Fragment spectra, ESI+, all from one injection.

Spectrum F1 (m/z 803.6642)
Masse 111.115, Int. 0.14
Masse 154.109, Int. 0.14
Masse 184.072, Int. 1.00 C5H15NO4P+
Masse 185.076, Int. 0.14
Masse 194.088, Int. 0.13
Masse 240.926, Int. 0.11
Masse 242.289, Int. 0.11
Masse 306.288, Int. 0.10
Masse 395.179, Int. 0.08
Masse 397.371, Int. 0.09
Masse 407.660, Int. 0.12
Masse 449.369, Int. 0.09
Masse 464.345, Int. 0.09
Masse 475.974, Int. 0.11
Masse 478.836, Int. 0.09
Masse 491.318, Int. 0.08
Masse 546.064, Int. 0.09
Masse 564.505, Int. 0.11
Masse 603.600, Int. 0.10
Masse 619.547, Int. 0.09
Masse 633.038, Int. 0.10
Masse 643.004, Int. 0.11
Masse 661.607, Int. 0.23
Masse 662.619, Int. 0.09 C39H85NO4P+
Masse 663.633, Int. 0.09
Masse 703.838, Int. 0.09
Masse 727.995, Int. 0.09
Masse 803.657, Int. 0.09 C45H92N2O7P+ (precursor)
Annotation: Ion formula probably C45H92N2O7P+. RT = 7.6 min

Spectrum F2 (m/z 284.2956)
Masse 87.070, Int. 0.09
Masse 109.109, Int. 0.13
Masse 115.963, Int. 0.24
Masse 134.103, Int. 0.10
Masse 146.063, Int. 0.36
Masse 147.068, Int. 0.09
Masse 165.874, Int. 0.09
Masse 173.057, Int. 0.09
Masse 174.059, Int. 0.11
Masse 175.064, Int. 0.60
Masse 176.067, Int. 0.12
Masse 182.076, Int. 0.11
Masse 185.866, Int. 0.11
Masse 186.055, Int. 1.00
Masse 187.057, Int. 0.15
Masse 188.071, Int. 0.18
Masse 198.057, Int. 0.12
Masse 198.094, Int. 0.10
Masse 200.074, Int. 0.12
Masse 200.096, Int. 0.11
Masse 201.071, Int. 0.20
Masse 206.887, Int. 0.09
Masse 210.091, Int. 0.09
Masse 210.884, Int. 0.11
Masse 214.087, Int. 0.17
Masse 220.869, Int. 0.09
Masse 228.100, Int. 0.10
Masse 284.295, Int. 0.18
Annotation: Ion formula probably C18H38NO+. Much of the strong signal is not assigned to this ion. RT = 9.3 min

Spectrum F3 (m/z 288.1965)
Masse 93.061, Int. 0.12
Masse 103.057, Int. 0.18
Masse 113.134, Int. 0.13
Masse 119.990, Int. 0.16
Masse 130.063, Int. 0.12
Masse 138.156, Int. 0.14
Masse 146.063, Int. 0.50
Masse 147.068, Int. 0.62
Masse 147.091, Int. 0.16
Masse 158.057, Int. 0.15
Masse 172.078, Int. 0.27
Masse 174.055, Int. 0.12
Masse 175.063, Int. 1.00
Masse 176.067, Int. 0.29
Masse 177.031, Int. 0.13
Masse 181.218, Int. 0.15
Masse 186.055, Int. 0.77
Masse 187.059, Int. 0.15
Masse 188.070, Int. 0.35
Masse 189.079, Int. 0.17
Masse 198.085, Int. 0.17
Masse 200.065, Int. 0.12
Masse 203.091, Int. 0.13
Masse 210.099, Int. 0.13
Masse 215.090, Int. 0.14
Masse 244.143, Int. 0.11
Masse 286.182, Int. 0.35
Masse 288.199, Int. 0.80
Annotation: The ion is C18H26NO2+. A better scan would help confirm this. Much of the strong signal is not assigned to this ion. RT = 9.4 min

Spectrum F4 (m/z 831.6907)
Masse 86.097, Int. 0.11 C5H12N+
Masse 98.017, Int. 0.11
Masse 164.928, Int. 0.10
Masse 175.134, Int. 0.08 C9H19O3+
Masse 184.075, Int. 1.00
Masse 185.077, Int. 0.29
Masse 186.078, Int. 0.08
Masse 222.897, Int. 0.09
Masse 233.885, Int. 0.12
Masse 261.145, Int. 0.09
Masse 265.269, Int. 0.11
Masse 279.228, Int. 0.08 C13H31N2O4+
Masse 425.408, Int. 0.08 C26H53N2O2+
Masse 426.237, Int. 0.08
Masse 462.155, Int. 0.11
Masse 540.689, Int. 0.08
Masse 551.149, Int. 0.10
Masse 577.507, Int. 0.08
Masse 619.606, Int. 0.11
Masse 630.629, Int. 0.08
Masse 647.585, Int. 0.12
Masse 662.450, Int. 0.08
Masse 689.646, Int. 0.18
Masse 717.074, Int. 0.09
Masse 720.223, Int. 0.09
Masse 772.463, Int. 0.08
Masse 792.027, Int. 0.09
Masse 831.687, Int. 0.13
Annotation: Ion formula probably C47H96N2O7P+. A better scan would help confirm this. RT = 7.8 min

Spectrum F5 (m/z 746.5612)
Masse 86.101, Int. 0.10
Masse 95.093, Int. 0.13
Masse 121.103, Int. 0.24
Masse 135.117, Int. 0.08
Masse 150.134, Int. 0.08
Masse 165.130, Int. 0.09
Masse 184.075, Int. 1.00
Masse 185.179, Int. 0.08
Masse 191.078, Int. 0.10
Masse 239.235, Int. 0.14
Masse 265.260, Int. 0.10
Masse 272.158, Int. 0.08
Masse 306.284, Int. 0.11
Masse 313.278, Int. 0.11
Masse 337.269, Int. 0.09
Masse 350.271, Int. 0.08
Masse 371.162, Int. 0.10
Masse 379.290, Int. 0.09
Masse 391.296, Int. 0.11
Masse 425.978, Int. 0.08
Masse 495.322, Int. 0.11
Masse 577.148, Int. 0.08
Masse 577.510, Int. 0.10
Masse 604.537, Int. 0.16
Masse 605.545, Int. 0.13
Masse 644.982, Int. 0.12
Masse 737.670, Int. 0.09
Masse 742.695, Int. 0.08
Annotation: Precursor loses C2H8NO4P to 605.545. Small ions: 135.117 C10H15+. RT = 8.4 min

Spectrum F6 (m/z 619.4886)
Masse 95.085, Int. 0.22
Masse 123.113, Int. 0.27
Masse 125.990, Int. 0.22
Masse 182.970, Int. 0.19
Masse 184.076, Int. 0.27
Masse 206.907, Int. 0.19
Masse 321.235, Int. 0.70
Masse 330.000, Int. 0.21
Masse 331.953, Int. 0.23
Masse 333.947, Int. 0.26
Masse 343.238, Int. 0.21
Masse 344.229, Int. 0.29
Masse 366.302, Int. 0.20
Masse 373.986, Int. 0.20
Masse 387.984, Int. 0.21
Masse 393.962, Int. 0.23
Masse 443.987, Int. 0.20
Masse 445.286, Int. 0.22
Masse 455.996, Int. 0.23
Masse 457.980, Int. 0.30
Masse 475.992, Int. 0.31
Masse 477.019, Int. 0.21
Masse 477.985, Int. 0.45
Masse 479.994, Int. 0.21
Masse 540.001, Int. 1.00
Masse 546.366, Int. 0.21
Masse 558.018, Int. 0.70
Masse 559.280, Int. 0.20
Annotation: Ion formula probably C36H68NaO6+. A better scan would help confirm this. Much of the strong signal is not assigned to this ion. RT = 7.8 min

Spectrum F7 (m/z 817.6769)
Masse 91.986, Int. 0.06
Masse 115.072, Int. 0.04
Masse 117.056, Int. 0.04 C5H9O3+
Masse 124.998, Int. 0.14 C4HN2O3+
Masse 142.952, Int. 0.04
Masse 150.056, Int. 0.05
Masse 161.083, Int. 0.05
Masse 184.074, Int. 1.00 C5H15NO4P+
Masse 185.082, Int. 0.14 C9H13O4+
Masse 205.110, Int. 0.05
Masse 206.059, Int. 0.07
Masse 260.814, Int. 0.05
Masse 282.282, Int. 0.04
Masse 288.856, Int. 0.04
Masse 299.056, Int. 0.05
Masse 304.221, Int. 0.04
Masse 331.077, Int. 0.06
Masse 413.270, Int. 0.05
Masse 483.003, Int. 0.04
Masse 490.062, Int. 0.04
Masse 524.391, Int. 0.04
Masse 645.911, Int. 0.05
Masse 675.612, Int. 0.07
Masse 762.500, Int. 0.07
Masse 762.544, Int. 0.05
Masse 798.562, Int. 0.05
Masse 798.714, Int. 0.05
Masse 808.163, Int. 0.04
Annotation: Ion formula probably C46H94N2O7P+. RT = 8.2 min

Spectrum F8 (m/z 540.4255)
Masse 45.971, Int. 0.07
Masse 81.071, Int. 0.05 C6H9+
Masse 87.048, Int. 0.09
Masse 102.093, Int. 0.06
Masse 123.117, Int. 0.10 C9H15+
Masse 124.119, Int. 0.06
Masse 174.013, Int. 0.05
Masse 180.820, Int. 0.08
Masse 181.952, Int. 0.05
Masse 210.007, Int. 0.06
Masse 231.000, Int. 0.06
Masse 235.164, Int. 0.06
Masse 237.275, Int. 0.07
Masse 263.086, Int. 0.05
Masse 281.171, Int. 0.06
Masse 283.266, Int. 0.19 C18H35O2+
Masse 284.266, Int. 0.09
Masse 300.287, Int. 0.09
Masse 321.237, Int. 0.07
Masse 337.875, Int. 0.06
Masse 340.320, Int. 1.00 C21H42NO2+
Masse 341.323, Int. 0.12
Masse 366.339, Int. 0.10 C23H44NO2+
Masse 367.338, Int. 0.07
Masse 368.329, Int. 0.07
Masse 385.034, Int. 0.05
Masse 400.205, Int. 0.06
Masse 540.428, Int. 0.14 C31H58NO6+ (precursor)
Annotation: Ion formula probably C31H58NO6+. RT = 7.9 min

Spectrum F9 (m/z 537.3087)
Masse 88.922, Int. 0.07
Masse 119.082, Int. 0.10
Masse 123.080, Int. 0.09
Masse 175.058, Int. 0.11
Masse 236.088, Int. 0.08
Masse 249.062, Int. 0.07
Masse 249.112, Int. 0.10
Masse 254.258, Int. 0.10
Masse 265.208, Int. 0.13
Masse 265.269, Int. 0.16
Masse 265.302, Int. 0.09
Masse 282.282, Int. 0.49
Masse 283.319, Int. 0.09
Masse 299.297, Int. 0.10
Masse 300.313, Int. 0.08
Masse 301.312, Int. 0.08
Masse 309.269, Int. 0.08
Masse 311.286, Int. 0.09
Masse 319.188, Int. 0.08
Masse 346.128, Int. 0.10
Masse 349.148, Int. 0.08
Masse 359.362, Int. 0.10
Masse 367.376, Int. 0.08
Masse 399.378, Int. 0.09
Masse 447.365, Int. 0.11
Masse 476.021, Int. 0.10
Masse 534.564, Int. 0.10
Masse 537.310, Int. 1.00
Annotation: Ion formula probably C33H42N2NaO3+. Another ion of the same compound would help confirm this. RT = 9.5 min

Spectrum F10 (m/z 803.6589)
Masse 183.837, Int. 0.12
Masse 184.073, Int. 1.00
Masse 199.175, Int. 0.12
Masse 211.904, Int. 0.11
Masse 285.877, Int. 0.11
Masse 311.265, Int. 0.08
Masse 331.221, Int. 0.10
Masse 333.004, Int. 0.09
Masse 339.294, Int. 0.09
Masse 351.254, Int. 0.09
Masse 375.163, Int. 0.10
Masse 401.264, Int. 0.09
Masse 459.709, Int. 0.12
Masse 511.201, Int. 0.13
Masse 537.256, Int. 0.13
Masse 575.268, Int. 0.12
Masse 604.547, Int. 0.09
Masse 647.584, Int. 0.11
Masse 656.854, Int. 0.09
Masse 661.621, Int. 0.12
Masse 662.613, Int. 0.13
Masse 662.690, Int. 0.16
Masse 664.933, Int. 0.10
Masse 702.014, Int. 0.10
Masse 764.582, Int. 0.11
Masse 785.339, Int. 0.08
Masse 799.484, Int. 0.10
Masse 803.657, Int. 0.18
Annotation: The ion is C45H92N2O7P+. A better scan would help confirm this. RT = 8.1 min

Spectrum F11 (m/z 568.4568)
Masse 54.988, Int. 0.08
Masse 65.984, Int. 0.07
Masse 95.091, Int. 0.09
Masse 101.025, Int. 0.11
Masse 102.091, Int. 0.11 C5H12NO+
Masse 103.102, Int. 0.11
Masse 105.073, Int. 0.10
Masse 107.057, Int. 0.08
Masse 114.090, Int. 0.10
Masse 123.118, Int. 0.29
Masse 207.099, Int. 0.08
Masse 209.061, Int. 0.09
Masse 264.261, Int. 0.10
Masse 284.193, Int. 0.08
Masse 309.329, Int. 0.11
Masse 311.296, Int. 0.41 C20H39O2+
Masse 368.254, Int. 0.11
Masse 368.353, Int. 1.00 C23H46NO2+
Masse 368.399, Int. 0.09
Masse 368.428, Int. 0.11 C25H54N+
Masse 369.174, Int. 0.09
Masse 369.355, Int. 0.37
Masse 370.345, Int. 0.08
Masse 394.376, Int. 0.15
Masse 395.333, Int. 0.08
Masse 439.997, Int. 0.08
Masse 455.339, Int. 0.07 C26H47O6+
Masse 568.463, Int. 0.36 C33H62NO6+ (precursor)
Annotation: Ion formula probably C33H62NO6+. A better scan would help confirm this. RT = 8.5 min

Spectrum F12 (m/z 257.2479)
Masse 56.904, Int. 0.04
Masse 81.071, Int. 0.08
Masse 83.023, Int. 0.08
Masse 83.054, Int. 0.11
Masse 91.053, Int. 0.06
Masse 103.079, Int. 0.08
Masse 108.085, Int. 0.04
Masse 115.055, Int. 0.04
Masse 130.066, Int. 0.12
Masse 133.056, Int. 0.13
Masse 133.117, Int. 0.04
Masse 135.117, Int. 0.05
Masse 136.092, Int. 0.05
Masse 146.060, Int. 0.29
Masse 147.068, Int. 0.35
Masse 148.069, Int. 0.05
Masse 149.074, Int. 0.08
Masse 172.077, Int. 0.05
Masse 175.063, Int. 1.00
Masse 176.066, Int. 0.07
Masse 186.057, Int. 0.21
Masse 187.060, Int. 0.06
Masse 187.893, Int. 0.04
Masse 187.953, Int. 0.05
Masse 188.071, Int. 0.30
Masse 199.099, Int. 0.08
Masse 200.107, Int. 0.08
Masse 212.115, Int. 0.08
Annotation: Ion formula probably C16H33O2+. A better scan would help confirm this. Much of the strong signal is not assigned to this ion. RT = 8.9 min

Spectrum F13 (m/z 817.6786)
Masse 117.092, Int. 0.08 C6H13O2+
Masse 124.997, Int. 0.06 C4HN2O3+
Masse 140.069, Int. 0.11 C7H10NO2+
Masse 167.982, Int. 0.08
Masse 176.935, Int. 0.10
Masse 184.012, Int. 0.07
Masse 184.074, Int. 1.00 C5H15NO4P+
Masse 184.122, Int. 0.11
Masse 185.082, Int. 0.20 C9H13O4+
Masse 203.127, Int. 0.08 C10H19O4+
Masse 234.107, Int. 0.08
Masse 282.833, Int. 0.08
Masse 320.261, Int. 0.08
Masse 326.248, Int. 0.11
Masse 335.326, Int. 0.12
Masse 367.319, Int. 0.07 C23H43O3+
Masse 403.752, Int. 0.07
Masse 410.043, Int. 0.07
Masse 447.390, Int. 0.07
Masse 457.321, Int. 0.07
Masse 468.862, Int. 0.07
Masse 542.498, Int. 0.07
Masse 557.659, Int. 0.09
Masse 609.067, Int. 0.07
Masse 675.620, Int. 0.08
Masse 676.624, Int. 0.08 C43H82NO4+
Masse 676.744, Int. 0.09
Masse 760.465, Int. 0.07
Annotation: A weak lead: PC O-38:2, C46H90NO7P, [M+NH4]+. RT = 7.6 min

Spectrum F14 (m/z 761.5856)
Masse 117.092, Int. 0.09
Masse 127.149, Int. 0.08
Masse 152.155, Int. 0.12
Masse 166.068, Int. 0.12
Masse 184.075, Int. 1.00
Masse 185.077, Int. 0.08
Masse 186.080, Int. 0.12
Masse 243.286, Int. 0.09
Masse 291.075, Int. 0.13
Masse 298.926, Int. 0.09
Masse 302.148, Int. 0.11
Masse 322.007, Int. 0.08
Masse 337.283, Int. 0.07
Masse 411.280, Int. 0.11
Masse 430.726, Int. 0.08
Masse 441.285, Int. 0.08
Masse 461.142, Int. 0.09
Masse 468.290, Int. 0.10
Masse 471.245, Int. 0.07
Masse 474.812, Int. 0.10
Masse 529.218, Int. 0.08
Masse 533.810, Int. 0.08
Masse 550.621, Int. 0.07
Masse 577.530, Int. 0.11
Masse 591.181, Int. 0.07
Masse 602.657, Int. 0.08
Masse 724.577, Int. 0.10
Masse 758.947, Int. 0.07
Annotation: Small ions: 127.149 C9H19+, 117.092 C6H13O2+. RT = 7.7 min

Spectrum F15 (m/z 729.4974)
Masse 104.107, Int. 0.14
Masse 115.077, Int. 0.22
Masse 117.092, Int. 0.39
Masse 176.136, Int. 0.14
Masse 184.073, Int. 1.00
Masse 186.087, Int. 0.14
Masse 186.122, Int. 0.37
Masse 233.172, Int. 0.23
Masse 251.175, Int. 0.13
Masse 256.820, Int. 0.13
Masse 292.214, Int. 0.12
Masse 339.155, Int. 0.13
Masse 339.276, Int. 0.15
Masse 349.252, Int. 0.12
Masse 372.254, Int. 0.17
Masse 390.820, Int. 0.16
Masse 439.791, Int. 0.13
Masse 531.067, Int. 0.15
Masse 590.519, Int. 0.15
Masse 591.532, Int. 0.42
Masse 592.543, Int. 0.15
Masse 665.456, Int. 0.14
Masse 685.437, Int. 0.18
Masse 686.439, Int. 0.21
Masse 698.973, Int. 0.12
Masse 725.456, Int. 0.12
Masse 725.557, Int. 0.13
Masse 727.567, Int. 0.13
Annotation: Small ions: 117.092 C6H13O2+, 115.077 C6H11O2+, 104.107 C5H14NO+. RT = 9.4 min

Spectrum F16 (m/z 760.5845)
Masse 69.993, Int. 0.04 C2NO2+
Masse 82.909, Int. 0.04
Masse 91.090, Int. 0.04
Masse 104.105, Int. 0.04
Masse 106.074, Int. 0.04
Masse 135.085, Int. 0.04
Masse 146.985, Int. 0.04
Masse 162.904, Int. 0.04
Masse 164.012, Int. 0.05
Masse 165.114, Int. 0.03
Masse 179.882, Int. 0.04
Masse 183.823, Int. 0.04
Masse 184.073, Int. 1.00 C5H15NO4P+
Masse 185.077, Int. 0.13
Masse 239.234, Int. 0.04
Masse 256.823, Int. 0.04
Masse 299.121, Int. 0.04
Masse 313.270, Int. 0.04
Masse 341.186, Int. 0.04
Masse 406.330, Int. 0.03
Masse 425.186, Int. 0.04
Masse 505.348, Int. 0.03
Masse 506.363, Int. 0.04
Masse 619.515, Int. 0.03
Masse 623.496, Int. 0.12 C34H72O7P+
Masse 659.582, Int. 0.04
Masse 662.613, Int. 0.05 C42H80NO4+ loss of H3PO4
Masse 696.463, Int. 0.04
Annotation: Likely the lipid PC 34:1 (C42H82NO8P, [M+H]+). RT = 9.2 min

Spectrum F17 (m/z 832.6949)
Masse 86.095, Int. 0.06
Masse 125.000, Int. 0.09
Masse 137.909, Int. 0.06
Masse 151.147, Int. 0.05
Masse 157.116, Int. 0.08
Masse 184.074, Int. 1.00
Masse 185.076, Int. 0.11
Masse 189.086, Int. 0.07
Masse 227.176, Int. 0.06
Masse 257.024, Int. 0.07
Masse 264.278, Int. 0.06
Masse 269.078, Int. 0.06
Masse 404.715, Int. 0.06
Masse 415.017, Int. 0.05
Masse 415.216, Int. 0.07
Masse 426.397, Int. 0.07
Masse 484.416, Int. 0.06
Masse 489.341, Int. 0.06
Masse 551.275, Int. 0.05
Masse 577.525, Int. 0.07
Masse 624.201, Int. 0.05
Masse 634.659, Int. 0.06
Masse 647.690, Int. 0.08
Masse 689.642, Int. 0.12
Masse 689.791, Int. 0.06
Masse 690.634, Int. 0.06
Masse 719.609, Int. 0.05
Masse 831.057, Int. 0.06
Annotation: Ion formula probably C47H96N2O7P+. RT = 8.1 min

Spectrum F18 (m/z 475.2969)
Masse 86.036, Int. 0.05
Masse 109.105, Int. 0.04
Masse 121.101, Int. 0.05 C9H13+
Masse 137.132, Int. 0.06 C10H17+
Masse 138.903, Int. 0.05
Masse 147.122, Int. 0.08
Masse 148.120, Int. 0.04
Masse 153.002, Int. 0.05
Masse 175.017, Int. 0.11
Masse 184.073, Int. 0.06
Masse 202.134, Int. 0.04
Masse 216.845, Int. 0.06
Masse 233.028, Int. 0.06
Masse 233.059, Int. 0.06
Masse 235.819, Int. 0.04
Masse 251.046, Int. 0.95 C12H12O4P+
Masse 252.050, Int. 0.20
Masse 264.267, Int. 0.05
Masse 269.058, Int. 0.05
Masse 307.110, Int. 1.00 C16H20O4P+
Masse 308.109, Int. 0.15
Masse 340.221, Int. 0.05
Masse 363.173, Int. 0.58 C20H28O4P+
Masse 364.173, Int. 0.14
Masse 365.184, Int. 0.05
Masse 388.160, Int. 0.05
Masse 419.236, Int. 0.04 C24H36O4P+ loss of C4H8
Masse 473.318, Int. 0.04
Annotation: Tentatively bis(2,4-ditert-butylphenyl) hydrogen phosphate, CC(C)(C)c1ccc(OP(=O)(O)Oc2ccc(C(C)(C)C)cc2C(C)(C)C)c(C(C)(C)C)c1 (C28H43O4P, [M+H]+). Class: Organic phosphoric acids and derivatives. RT = 8.3 min.
Chance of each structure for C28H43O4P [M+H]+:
- bis(2,4-ditert-butylphenyl) hydrogen phosphate, CC(C)(C)c1ccc(OP(=O)(O)Oc2ccc(C(C)(C)C)cc2C(C)(C)C)c(C(C)(C)C)c1 (67%)
- other (33%)

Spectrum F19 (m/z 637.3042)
Masse 83.050, Int. 0.12 C5H7O+
Masse 102.850, Int. 0.08
Masse 107.086, Int. 0.08 C8H11+
Masse 147.118, Int. 0.17 C11H15+
Masse 170.808, Int. 0.07
Masse 228.785, Int. 0.08
Masse 239.050, Int. 0.11
Masse 251.260, Int. 0.07
Masse 252.268, Int. 0.12
Masse 253.274, Int. 0.09
Masse 264.269, Int. 0.17
Masse 265.275, Int. 0.07
Masse 283.288, Int. 0.07
Masse 287.190, Int. 0.08 C12H33O3P2+
Masse 336.911, Int. 0.07
Masse 337.027, Int. 0.40
Masse 339.020, Int. 0.10
Masse 393.088, Int. 0.44 C15H23O8P2+
Masse 394.083, Int. 0.10
Masse 413.056, Int. 0.09 C17H19O8P2+
Masse 451.487, Int. 0.07
Masse 469.114, Int. 0.14 C21H27O8P2+
Masse 470.110, Int. 0.08
Masse 525.178, Int. 0.64 C25H35O8P2+
Masse 581.245, Int. 1.00 C29H43O8P2+ loss of C4H8
Masse 582.250, Int. 0.44
Masse 583.245, Int. 0.15
Masse 637.309, Int. 0.21 C33H51O8P2+ (precursor)
Annotation: Ion formula probably C33H51O8P2+. RT = 8.7 min.
Chance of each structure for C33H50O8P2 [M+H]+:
- CC(C)(C)c1ccc(OP2(=O)OCC3(CO2)COP(=O)(Oc2ccc(C(C)(C)C)cc2C(C)(C)C)OC3)c(C(C)(C)C)c1 (47%)
- other (53%)

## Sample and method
Organism listed for the study: Homo sapiens
Instrument: maXis
Preparation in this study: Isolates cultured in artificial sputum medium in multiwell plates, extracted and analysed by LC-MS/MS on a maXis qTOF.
Medium: artificial sputum medium
Material: culture
Project: CF Strains ASM Media
Repository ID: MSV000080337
